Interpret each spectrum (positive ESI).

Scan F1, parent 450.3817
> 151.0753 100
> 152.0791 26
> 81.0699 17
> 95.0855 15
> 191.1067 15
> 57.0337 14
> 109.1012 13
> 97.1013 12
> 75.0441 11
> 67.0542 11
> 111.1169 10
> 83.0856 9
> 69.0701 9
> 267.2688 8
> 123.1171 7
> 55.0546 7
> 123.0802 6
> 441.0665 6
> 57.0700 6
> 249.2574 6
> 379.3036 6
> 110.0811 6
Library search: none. No formula scored well. Small ions: 123.1171 C9H15+, 111.1169 C8H15+, 109.1012 C8H13+, 97.1013 C7H13+, 95.0855 C7H11+, 83.0856 C6H11+, 81.0699 C6H9+, 75.0441 C3H7O2+, 69.0701 C5H9+, 67.0542 C5H7+, 57.0700 C4H9+, 57.0337 C3H5O+, 55.0546 C4H7+. It comes off at 504 s.

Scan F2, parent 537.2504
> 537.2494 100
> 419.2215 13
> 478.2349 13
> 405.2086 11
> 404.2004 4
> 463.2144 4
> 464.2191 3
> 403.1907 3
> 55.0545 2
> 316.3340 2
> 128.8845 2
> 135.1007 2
C32H33N4O4+; most likely C32H32N4O4 as [M+H]+. No structure assigned. Likely class: Tetrapyrroles and derivatives. It comes off at 479 s.
Fragment ions: 55.0545 = C4H7+; 135.1007 = C6H15O3+; 404.2004 = C29H26NO+ loss of C3H7N3O3; 464.2191 = C29H28N4O2+•; 478.2349 = C30H30N4O2+•; 537.2494 = C32H33N4O4+ (precursor)
Structure candidates for C32H32N4O4 [M+H]+, most likely first: C=Cc1c(C)c2cc3cc(C)c(cc4nc(cc5nc(cc1[nH]2)C(C)=C5CCC(=O)O)C(CCC(=O)O)=C4C)[nH]3 (0.26); CCC1=C(C)C2=CC3=NC(=CC4=NC(=CC5=NC(=CC1=N2)C(C)=C5)C(C)=C4CCC(=O)O)C(CCC(=O)O)=C3C (0.12); C=Cc1c(C)c2cc3nc(cc4[nH]c(cc5nc(cc1[nH]2)C(C)=C5CC)c(C)c4C(=O)O)C(CCC(=O)O)=C3C (0.03); none of these (0.59)

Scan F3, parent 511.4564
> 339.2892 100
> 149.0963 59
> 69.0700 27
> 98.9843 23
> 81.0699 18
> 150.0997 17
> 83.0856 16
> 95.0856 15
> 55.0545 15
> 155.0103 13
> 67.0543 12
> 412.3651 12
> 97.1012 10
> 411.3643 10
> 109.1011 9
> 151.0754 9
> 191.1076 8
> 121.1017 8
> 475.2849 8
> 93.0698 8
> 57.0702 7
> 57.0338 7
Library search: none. No formula scored well. Small ions: 149.0963 C10H13O+, 121.1017 C9H13+, 109.1011 C8H13+, 97.1012 C7H13+, 95.0856 C7H11+, 93.0698 C7H9+, 83.0856 C6H11+, 81.0699 C6H9+, 69.0700 C5H9+, 67.0543 C5H7+, 57.0702 C4H9+, 57.0338 C3H5O+, 55.0545 C4H7+. It comes off at 470 s.

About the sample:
Sample origin: Mus musculus
MS platform: Q Exactive
Title: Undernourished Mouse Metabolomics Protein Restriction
